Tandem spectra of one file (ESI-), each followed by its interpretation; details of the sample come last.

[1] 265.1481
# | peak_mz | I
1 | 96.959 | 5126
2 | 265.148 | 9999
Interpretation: Tentative composition C12H25O4S-. Confidence 0.54. RT = 580 s.
Chance of each structure for C12H26O4S [M-H]-: Dodecyl sulfate, CCCCCCCCCCCCOS(=O)(=O)O, p=30%; not listed, p=70%
Peak formulas, by exact mass: 265.148: C12H25O4S- precursor; 96.959: HO4S- loss of C12H24

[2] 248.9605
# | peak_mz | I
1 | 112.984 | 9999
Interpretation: Likely inorganic or metal-containing ion. This scan alone may not settle the call. Confidence 0.78. RT = 610 s

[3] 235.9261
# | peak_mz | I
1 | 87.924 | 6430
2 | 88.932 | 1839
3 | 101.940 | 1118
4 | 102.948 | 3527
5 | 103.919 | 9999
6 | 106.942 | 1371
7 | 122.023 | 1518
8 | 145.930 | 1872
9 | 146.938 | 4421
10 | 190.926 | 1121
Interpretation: Likely inorganic or metal-containing ion. Confidence 0.80. RT = 651 s

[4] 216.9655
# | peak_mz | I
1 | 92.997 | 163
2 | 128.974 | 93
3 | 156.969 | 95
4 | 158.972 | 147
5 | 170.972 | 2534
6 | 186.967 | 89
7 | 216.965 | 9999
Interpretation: C6H2ClN2O5-; most likely C6H3ClN2O5 as [M-H]-. No structure assigned. RT = 616 s

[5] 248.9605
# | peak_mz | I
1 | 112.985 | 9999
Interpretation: Probably not a sample metabolite as such: salt cluster ion, C4H4O8Na3-. This scan alone may not settle the call. Confidence 0.95. RT = 579 s

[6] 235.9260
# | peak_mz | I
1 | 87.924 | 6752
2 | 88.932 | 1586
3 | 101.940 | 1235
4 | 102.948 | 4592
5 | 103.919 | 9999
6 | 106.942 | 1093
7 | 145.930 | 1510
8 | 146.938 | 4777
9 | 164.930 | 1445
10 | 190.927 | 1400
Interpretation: Likely inorganic or metal-containing ion. Confidence 0.80. RT = 599 s

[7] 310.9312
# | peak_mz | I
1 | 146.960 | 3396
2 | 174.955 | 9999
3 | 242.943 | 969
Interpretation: Likely inorganic or metal-containing ion. Confidence 0.80. RT = 571 s

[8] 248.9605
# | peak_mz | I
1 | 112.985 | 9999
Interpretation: Probably not a sample metabolite as such: salt cluster ion, C4H4O8Na3-. This scan alone may not settle the call. Confidence 0.95. RT = 631 s

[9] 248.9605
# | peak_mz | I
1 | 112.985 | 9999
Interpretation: Probably not a sample metabolite as such: salt cluster ion, C4H4O8Na3-. This scan alone may not settle the call. Confidence 0.95. RT = 600 s

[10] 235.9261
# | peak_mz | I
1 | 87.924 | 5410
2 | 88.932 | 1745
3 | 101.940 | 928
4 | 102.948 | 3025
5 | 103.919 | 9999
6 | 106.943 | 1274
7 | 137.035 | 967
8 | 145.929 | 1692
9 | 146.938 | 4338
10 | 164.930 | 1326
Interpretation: Likely inorganic or metal-containing ion. Confidence 0.80. RT = 578 s

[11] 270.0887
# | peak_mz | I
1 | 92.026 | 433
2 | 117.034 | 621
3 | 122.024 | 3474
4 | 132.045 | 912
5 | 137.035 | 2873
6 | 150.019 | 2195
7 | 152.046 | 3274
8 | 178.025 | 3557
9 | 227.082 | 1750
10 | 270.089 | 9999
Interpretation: Likely N'-(4-nitrophenyl)-2-phenylacetohydrazide, O=C(Cc1ccccc1)NNc1ccc([N+](=O)[O-])cc1 (C14H13N3O3, [M-H]-). Confidence 0.74. RT = 591 s.
Chance of each structure for C14H13N3O3 [M-H]-: N'-(4-nitrophenyl)-2-phenylacetohydrazide, O=C(Cc1ccccc1)NNc1ccc([N+](=O)[O-])cc1, p=74%; not listed, p=26%
Peak formulas, by exact mass: 270.089: C14H12N3O3- precursor; 227.082: C13H11N2O2- loss of HNCO; 178.025: C7H4N3O3- (piece *C(=O)NNc1ccc([N+](=O)[O-])cc1); 152.046: C6H6N3O2- (piece *NNc1ccc([N+](=O)[O-])cc1); 150.019: C7H4NO3- loss of C7H8N2; 137.035: C6H5N2O2- (piece *Nc1ccc([N+](=O)[O-])cc1); 132.045: C8H6NO- (piece *NC(=O)Cc1ccccc1); 122.024: C6H4NO2- (piece *c1ccc([N+](=O)[O-])cc1); 117.034: C8H5O- (piece *C(=O)Cc1ccccc1); 92.026: C4H2N3- loss of C10H10O3

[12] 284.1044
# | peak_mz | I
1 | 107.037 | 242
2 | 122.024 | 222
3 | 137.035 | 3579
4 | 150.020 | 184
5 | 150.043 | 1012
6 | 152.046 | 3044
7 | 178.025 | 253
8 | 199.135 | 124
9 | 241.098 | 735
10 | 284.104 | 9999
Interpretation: Likely N'-(4-nitrophenyl)-3-phenylpropanehydrazide, O=C(CCc1ccccc1)NNc1ccc([N+](=O)[O-])cc1 (C15H15N3O3, [M-H]-). Class: Benzene and substituted derivatives. Confidence 0.78. RT = 639 s.
Chance of each structure for C15H15N3O3 [M-H]-: N'-(4-nitrophenyl)-3-phenylpropanehydrazide, O=C(CCc1ccccc1)NNc1ccc([N+](=O)[O-])cc1, p=78%; not listed, p=22%
Peak formulas, by exact mass: 284.104: C15H14N3O3- precursor; 241.098: C14H13N2O2- loss of HNCO; 178.025: C7H4N3O3- (piece *C(=O)NNc1ccc([N+](=O)[O-])cc1); 152.046: C6H6N3O2- (piece *NNc1ccc([N+](=O)[O-])cc1); 150.043: C7H6N2O2-•; 150.020: C7H4NO3- loss of C8H10N2; 137.035: C6H5N2O2- (piece *Nc1ccc([N+](=O)[O-])cc1); 122.024: C6H4NO2- (piece *c1ccc([N+](=O)[O-])cc1)

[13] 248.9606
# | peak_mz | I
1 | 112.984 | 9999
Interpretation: Likely inorganic or metal-containing ion. Confidence 0.65. RT = 651 s

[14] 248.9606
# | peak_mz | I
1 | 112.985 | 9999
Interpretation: Probably not a sample metabolite as such: salt cluster ion, C4H4O8Na3-. This scan alone may not settle the call. Confidence 0.95. RT = 641 s

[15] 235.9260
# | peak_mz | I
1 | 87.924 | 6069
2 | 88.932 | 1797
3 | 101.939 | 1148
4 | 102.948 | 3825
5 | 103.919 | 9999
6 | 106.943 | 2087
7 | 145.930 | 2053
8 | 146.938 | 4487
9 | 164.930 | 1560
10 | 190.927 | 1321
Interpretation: Likely inorganic or metal-containing ion. Confidence 0.80. RT = 620 s

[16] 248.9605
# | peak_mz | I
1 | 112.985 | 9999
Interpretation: Probably not a sample metabolite as such: salt cluster ion, C4H4O8Na3-. This scan alone may not settle the call. Confidence 0.95. RT = 589 s

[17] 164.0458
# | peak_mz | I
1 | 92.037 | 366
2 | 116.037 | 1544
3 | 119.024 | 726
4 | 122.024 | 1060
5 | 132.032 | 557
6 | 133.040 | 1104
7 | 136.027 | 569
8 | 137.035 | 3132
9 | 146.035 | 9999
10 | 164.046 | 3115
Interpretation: Tentative composition C7H6N3O2-. Class: Benzene and substituted derivatives. Confidence 0.83. RT = 605 s.
Peak formulas, by exact mass: 164.046: C7H6N3O2- precursor; 146.035: C7H4N3O- loss of H2O; 137.035: C6H5N2O2- loss of HCN; 122.024: C6H4NO2- loss of CH2N2

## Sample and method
Organism: Homo sapiens
MS platform: Thermo Q Exactive HF hybrid Orbitrap
Preparation in this study: Stool homogenized in methanol with deuterated SCFA internal standards, derivatized, reversed-phase C18 (BEH, 1.7 um) LC, Q Exactive HF negative mode targeted PRM, quantified against a null-matrix standard curve.
Clinical group: no peanut allergy
Method: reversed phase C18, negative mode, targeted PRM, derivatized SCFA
Time: mid-childhood
Material: stool
Sample: treatment: control_mid-childhood
Dataset: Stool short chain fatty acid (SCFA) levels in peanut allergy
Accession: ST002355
